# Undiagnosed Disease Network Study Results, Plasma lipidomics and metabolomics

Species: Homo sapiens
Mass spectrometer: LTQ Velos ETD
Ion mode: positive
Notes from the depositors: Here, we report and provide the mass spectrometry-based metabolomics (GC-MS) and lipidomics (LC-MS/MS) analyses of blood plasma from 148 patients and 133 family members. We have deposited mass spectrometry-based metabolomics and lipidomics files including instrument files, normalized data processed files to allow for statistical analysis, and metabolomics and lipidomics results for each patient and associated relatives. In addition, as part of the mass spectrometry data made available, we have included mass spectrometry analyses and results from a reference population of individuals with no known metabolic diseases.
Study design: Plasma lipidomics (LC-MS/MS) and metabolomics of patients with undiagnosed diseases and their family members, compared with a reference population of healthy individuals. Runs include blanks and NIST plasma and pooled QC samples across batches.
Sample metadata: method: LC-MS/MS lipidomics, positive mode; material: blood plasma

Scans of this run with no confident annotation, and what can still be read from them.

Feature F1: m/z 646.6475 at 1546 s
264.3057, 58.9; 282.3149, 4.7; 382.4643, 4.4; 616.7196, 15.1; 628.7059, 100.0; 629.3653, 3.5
Ion formula C43H84NO2+; adduct and structure open. A better scan would help confirm this. Much of the strong signal is not assigned to this ion.

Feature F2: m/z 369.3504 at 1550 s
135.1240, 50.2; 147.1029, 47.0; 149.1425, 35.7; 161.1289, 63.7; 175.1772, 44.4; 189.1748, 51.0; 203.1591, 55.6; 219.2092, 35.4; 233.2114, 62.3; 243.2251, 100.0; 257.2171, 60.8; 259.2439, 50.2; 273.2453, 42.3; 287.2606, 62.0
Best ion formula, uncertain: C27H45+. A better scan would help confirm this. Much of the strong signal is not assigned to this ion.

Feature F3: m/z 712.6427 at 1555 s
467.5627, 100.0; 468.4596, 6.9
Best ion formula, uncertain: C43H86NO6+.

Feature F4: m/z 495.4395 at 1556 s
95.0852, 86.6 <C7H11+>; 96.0885, 4.1; 97.1009, 18.7 <C7H13+>; 109.1010, 70.8 <C8H13+>; 111.1166, 8.7 <C8H15+>; 123.1167, 32.3 <C9H15+>; 137.1325, 10.5 <C10H17+>; 165.1638, 8.3 <C12H21+>; 183.1743, 31.6 <C12H23O+>; 211.2056, 13.9 <C14H27O+>; 239.2370, 13.6 <C16H31O+>; 383.1401, 6.3; 439.2026, 9.3; 495.4405, 100.0 <C31H59O4+ precursor>
Best ion formula, uncertain: C31H59O4+.

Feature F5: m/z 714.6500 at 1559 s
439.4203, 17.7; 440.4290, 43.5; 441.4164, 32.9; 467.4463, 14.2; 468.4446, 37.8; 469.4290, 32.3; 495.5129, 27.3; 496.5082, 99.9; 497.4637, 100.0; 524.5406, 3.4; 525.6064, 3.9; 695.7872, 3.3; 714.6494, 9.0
Best ion formula, uncertain: C43H86NO6+. What was isolated is the M+2 isotope of that ion.

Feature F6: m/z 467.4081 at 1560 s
95.0851, 70.7 <C7H11+>; 97.1007, 13.3 <C7H13+>; 109.1009, 59.7 <C8H13+>; 111.1165, 8.0 <C8H15+>; 123.1166, 23.8 <C9H15+>; 137.1323, 9.6 <C10H17+>; 155.1427, 2.4; 165.1636, 7.2 <C12H21+>; 183.1741, 31.9 <C12H23O+>; 193.1947, 3.7 <C14H25+>; 211.2053, 22.8 <C14H27O+>; 467.4084, 100.0 <C29H55O4+ precursor>
Best ion formula, uncertain: C29H55O4+. Likely class: Glycerolipids. (p = 0.66)

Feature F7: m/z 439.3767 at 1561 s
95.0852, 48.8 <C7H11+>; 97.1007, 7.1 <C7H13+>; 109.1009, 45.3 <C8H13+>; 123.1166, 12.4 <C9H15+>; 127.1114, 1.8; 155.1428, 1.7; 165.1637, 8.2 <C12H21+>; 183.1741, 48.5 <C12H23O+>; 327.0775, 3.3; 383.1400, 5.5; 439.3776, 100.0 <C27H51O4+ precursor>
Best ion formula, uncertain: C27H51O4+. Likely class: Glycerolipids. (p = 0.80)

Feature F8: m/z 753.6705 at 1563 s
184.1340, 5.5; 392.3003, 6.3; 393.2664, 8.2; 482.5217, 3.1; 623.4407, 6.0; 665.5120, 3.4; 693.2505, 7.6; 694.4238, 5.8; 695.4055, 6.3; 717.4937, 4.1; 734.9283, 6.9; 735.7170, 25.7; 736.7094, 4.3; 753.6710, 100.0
Best ion formula, uncertain: C45H89N2O6+. Another ion of the same compound would help confirm this.

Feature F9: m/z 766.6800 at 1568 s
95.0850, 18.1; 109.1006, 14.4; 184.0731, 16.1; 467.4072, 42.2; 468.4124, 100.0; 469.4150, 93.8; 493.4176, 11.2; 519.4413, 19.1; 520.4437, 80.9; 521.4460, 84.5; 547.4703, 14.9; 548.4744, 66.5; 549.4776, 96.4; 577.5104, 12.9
Best ion formula, uncertain: C47H90NO6+. What was isolated is the M+2 isotope of that ion.

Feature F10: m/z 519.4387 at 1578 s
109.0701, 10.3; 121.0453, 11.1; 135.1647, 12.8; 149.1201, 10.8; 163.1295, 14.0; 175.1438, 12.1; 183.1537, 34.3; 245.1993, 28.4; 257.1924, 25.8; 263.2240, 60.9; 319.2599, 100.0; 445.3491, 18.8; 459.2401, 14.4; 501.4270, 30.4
Ion formula C33H59O4+; adduct and structure open. A better scan would help confirm this.

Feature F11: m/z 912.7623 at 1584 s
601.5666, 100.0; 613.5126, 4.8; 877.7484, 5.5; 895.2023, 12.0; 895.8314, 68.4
Best ion formula, uncertain: C57H102NO7+. A better scan would help confirm this.

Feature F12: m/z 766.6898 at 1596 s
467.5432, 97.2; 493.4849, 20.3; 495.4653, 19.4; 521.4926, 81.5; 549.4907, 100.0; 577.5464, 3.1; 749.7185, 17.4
Best ion formula, uncertain: C47H92NO6+.

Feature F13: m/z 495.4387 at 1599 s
95.0851, 41.3 <C7H11+>; 97.1007, 10.0 <C7H13+>; 109.1009, 34.9 <C8H13+>; 111.1165, 4.1 <C8H15+>; 123.1166, 15.7 <C9H15+>; 137.1324, 5.8 <C10H17+>; 151.1477, 1.9 <C11H19+>; 165.1635, 4.1 <C12H21+>; 183.1741, 21.4 <C12H23O+>; 211.2054, 7.0 <C14H27O+>; 239.2368, 10.2 <C16H31O+>; 383.1404, 3.6; 439.2026, 10.4; 495.4398, 100.0 <C31H59O4+ precursor>
Best ion formula, uncertain: C31H59O4+.

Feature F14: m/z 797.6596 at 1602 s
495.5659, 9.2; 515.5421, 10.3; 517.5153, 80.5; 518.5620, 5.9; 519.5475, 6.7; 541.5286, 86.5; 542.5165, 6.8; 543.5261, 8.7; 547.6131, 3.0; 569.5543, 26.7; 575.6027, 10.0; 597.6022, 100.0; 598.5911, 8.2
Ion formula C49H90NaO6+; adduct and structure open. A better scan would help confirm this.

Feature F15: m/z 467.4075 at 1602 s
95.0851, 72.9 <C7H11+>; 97.1008, 16.2 <C7H13+>; 109.1009, 64.5 <C8H13+>; 111.1165, 8.8 <C8H15+>; 123.1166, 24.5 <C9H15+>; 127.1111, 3.6 <C8H15O+>; 137.1323, 10.0 <C10H17+>; 155.1427, 5.4 <C10H19O+>; 165.1638, 6.6 <C12H21+>; 183.1740, 30.7 <C12H23O+>; 193.1954, 2.9; 197.0803, 8.0; 211.2053, 20.8 <C14H27O+>; 467.4084, 100.0 <C29H55O4+ precursor>
Best ion formula, uncertain: C29H55O4+. Likely class: Glycerolipids. (p = 0.66)
